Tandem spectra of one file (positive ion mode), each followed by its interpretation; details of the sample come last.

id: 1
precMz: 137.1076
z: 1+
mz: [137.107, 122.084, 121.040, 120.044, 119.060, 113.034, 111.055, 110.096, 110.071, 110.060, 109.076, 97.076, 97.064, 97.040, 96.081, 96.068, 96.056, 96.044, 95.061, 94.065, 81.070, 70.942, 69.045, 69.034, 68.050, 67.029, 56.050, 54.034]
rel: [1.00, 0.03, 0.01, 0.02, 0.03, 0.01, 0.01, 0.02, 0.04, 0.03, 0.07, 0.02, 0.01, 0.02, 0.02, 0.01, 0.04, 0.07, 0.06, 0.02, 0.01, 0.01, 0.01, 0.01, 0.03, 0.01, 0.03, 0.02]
Composition C8H13N2+; not identified further. Observed at 11.7 min.
Peaks:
54.034 C3H4N+ loss of C5H9N
56.050 C3H6N+ loss of C5H7N
67.029 C3H3N2+ loss of C5H10
68.050 C4H6N+ loss of C4H7N
69.045 C3H5N2+ loss of C5H8
81.070 C6H9+ loss of C2H4N2
94.065 C6H8N+ loss of C2H5N
95.061 C5H7N2+ loss of C3H6
96.081 C6H10N+ loss of C2H3N
97.076 C5H9N2+ loss of C3H4
109.076 C6H9N2+ loss of C2H4
110.096 C7H12N+ loss of HCN
122.084 C7H10N2+•
137.107 C8H13N2+ (precursor)
Ranked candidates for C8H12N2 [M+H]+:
2-ethyl-3,5-dimethylpyrazine, CCc1ncc(C)nc1C: 0.14
2,3,5,6-Tetramethylpyrazine, Cc1nc(C)c(C)nc1C: 0.06
3-Ethyl-2,5-dimethylpyrazine, CCc1nc(C)cnc1C: 0.06
2-Isopropyl-5-methylpyrazine, Cc1cnc(C(C)C)cn1: 0.04
5-Ethyl-2,3-dimethylpyrazine, CCc1cnc(C)c(C)n1: 0.03
none of these: 0.67

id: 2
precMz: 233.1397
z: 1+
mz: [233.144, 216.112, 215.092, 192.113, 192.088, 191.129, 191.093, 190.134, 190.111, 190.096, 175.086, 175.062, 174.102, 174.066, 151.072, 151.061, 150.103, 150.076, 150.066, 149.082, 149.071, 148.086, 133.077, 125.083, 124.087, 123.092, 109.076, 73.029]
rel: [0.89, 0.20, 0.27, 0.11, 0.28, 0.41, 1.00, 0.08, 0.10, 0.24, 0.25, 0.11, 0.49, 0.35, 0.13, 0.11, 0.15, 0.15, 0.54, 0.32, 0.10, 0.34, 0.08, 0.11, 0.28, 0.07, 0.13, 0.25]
Neutral losses: NH3 to 216.112, C2H2O to 191.129, C3H6 to 191.093, C3H9N to 174.066. Ranked ion formulas (unconfirmed): C12H17N4O+ (score 0.79, explains 64%). Under C12H17N4O+: assigned ions: 192.113 C10H14N3O+, 191.129 C10H15N4+, 191.093 C9H11N4O+, 190.134 C11H16N3+, 175.086 C10H11N2O+, 175.062 C8H7N4O+, 174.102 C10H12N3+, 174.066 C9H8N3O+, 151.061 C6H7N4O+, 150.103 C8H12N3+, 150.066 C7H8N3O+, 149.082 C7H9N4+, 149.071 C8H9N2O+, 133.077 C8H9N2+, 125.083 C5H9N4+, 124.087 C6H10N3+, 123.092 C7H11N2+, 109.076 C6H9N2+. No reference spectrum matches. Observed at 11.7 min.

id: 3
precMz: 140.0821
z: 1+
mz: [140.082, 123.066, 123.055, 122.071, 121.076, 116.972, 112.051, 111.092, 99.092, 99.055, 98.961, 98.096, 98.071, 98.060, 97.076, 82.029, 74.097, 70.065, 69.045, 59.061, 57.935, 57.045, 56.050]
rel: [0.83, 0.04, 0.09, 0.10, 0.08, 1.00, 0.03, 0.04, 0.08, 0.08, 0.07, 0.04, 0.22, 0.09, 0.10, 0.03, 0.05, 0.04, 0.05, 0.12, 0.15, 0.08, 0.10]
Neutral losses: H2O to 122.071, C2H2O to 98.071, HNCO to 97.076. No confident formula. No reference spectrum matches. Observed at 11.7 min.

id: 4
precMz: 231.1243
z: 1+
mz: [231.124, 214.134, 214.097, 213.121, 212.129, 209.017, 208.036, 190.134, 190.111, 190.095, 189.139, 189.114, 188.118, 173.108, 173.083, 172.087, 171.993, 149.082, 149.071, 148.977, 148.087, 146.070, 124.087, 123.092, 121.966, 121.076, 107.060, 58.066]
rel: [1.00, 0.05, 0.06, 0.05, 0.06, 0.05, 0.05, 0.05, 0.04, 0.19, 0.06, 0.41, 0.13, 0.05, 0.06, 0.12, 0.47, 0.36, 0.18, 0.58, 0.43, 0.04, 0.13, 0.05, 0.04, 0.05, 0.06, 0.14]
Composition C12H15N4O+; not identified further. This scan alone may not settle the call. Observed at 11.8 min.
Peaks:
58.066 C3H8N+
107.060 C6H7N2+
121.076 C7H9N2+
123.092 C7H11N2+
124.087 C6H10N3+
148.087 C8H10N3+ loss of C4H5NO
149.071 C8H9N2O+ loss of C4H6N2
149.082 C7H9N4+ loss of C5H6O
172.087 C10H10N3+ loss of C2H5NO
173.083 C9H9N4+ loss of C3H6O
173.108 C11H13N2+ loss of CH2N2O
188.118 C11H14N3+ loss of HNCO
189.114 C10H13N4+ loss of C2H2O
231.124 C12H15N4O+ (precursor)

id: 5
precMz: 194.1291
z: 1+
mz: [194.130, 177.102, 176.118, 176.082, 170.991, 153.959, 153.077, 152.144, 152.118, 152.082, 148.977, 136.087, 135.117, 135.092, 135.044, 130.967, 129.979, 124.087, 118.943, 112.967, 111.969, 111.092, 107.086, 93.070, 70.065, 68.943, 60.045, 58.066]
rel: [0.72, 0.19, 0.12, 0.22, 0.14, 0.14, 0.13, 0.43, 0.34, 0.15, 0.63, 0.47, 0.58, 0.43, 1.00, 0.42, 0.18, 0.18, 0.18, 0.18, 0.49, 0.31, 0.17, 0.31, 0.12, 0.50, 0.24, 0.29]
Composition C10H16N3O+; not identified further. Another ion of the same compound would help confirm this. Observed at 11.8 min.

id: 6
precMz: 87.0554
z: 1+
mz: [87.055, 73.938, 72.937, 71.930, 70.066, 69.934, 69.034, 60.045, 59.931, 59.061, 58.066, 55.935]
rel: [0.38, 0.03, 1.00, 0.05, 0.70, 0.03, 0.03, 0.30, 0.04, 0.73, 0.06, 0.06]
Ion C3H7N2O+, likely [M+H]+ of C3H6N2O; structure open. Observed at 11.8 min.

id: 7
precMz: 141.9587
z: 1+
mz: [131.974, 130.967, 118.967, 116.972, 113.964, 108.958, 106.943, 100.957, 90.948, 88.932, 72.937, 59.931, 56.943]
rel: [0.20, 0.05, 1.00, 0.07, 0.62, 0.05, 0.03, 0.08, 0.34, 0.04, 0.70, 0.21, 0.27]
Likely inorganic or metal-containing ion. Observed at 11.8 min.

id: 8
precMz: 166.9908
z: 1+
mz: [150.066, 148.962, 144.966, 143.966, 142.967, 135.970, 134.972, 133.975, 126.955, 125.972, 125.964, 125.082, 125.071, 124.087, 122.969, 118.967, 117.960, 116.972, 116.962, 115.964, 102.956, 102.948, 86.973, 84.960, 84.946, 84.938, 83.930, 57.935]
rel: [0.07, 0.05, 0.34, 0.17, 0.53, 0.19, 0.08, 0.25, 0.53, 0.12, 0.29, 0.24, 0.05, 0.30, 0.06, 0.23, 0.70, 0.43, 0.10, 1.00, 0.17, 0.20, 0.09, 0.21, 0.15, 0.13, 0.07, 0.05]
Likely inorganic or metal-containing ion. Observed at 11.8 min.

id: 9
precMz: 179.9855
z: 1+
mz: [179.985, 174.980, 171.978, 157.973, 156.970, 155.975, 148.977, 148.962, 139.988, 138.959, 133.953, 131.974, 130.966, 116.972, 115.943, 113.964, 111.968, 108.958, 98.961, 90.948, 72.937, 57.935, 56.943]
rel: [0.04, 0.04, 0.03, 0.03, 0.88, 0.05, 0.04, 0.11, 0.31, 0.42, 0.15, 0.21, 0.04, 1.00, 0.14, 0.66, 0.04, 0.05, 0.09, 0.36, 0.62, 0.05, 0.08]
Reads as iron adduct ion (FeC5H6N3O+). Observed at 11.9 min.

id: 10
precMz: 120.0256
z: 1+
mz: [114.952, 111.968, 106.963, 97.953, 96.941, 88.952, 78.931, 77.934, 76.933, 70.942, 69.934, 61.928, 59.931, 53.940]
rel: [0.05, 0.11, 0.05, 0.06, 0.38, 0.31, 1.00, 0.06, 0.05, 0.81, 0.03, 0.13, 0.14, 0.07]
Likely inorganic or metal-containing ion. Observed at 11.9 min.

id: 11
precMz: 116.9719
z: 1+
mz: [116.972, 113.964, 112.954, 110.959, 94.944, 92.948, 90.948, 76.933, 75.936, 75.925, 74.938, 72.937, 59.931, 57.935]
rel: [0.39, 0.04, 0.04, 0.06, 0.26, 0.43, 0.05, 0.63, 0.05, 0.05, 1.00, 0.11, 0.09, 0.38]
Likely inorganic or metal-containing ion. Observed at 11.9 min.

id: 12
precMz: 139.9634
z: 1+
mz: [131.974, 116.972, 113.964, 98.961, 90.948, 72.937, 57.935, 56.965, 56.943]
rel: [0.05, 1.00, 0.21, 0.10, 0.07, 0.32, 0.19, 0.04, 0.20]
Likely inorganic or metal-containing ion. Observed at 12.0 min.

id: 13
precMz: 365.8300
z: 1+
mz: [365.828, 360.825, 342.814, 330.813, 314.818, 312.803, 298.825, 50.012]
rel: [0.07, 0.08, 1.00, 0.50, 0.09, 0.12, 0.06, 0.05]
Likely inorganic or metal-containing ion. Observed at 12.1 min.

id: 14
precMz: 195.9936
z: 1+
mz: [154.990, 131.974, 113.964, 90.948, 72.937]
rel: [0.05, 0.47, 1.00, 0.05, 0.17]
Likely inorganic or metal-containing ion. Observed at 12.2 min.

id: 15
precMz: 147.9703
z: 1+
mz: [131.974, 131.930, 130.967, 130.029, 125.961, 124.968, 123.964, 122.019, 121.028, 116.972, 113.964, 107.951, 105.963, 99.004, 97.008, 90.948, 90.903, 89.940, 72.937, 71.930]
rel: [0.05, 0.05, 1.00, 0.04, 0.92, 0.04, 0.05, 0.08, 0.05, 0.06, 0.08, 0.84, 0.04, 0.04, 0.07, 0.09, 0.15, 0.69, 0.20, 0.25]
Likely inorganic or metal-containing ion. Observed at 12.2 min.

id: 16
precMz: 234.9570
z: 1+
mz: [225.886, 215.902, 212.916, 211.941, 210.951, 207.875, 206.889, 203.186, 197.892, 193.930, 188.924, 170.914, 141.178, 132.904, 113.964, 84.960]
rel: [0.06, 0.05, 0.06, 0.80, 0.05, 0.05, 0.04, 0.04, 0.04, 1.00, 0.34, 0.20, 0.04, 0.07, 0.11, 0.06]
Likely inorganic or metal-containing ion. Observed at 12.2 min.

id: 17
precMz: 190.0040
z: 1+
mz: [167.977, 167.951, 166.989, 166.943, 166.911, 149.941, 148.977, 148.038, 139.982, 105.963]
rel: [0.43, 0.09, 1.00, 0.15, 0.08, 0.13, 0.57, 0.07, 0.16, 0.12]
Likely inorganic or metal-containing ion. Observed at 12.3 min.

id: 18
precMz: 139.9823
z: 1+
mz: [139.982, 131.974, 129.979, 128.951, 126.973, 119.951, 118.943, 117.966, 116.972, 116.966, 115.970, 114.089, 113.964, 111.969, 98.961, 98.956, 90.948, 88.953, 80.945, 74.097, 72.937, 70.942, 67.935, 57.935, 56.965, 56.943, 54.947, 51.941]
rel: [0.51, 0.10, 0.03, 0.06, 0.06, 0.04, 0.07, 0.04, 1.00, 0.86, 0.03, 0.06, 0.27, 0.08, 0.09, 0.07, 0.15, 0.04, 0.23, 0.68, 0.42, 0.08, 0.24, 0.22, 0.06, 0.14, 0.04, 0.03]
Likely inorganic or metal-containing ion. This scan alone may not settle the call. Observed at 12.4 min.

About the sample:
Acquired on: Q Exactive
Sample: method: C18 reversed-phase UHPLC, Q Exactive, LC-MS/MS; run type: standard; material: Sigma chemical standard mixture
Project: ONR - Primary - Standards
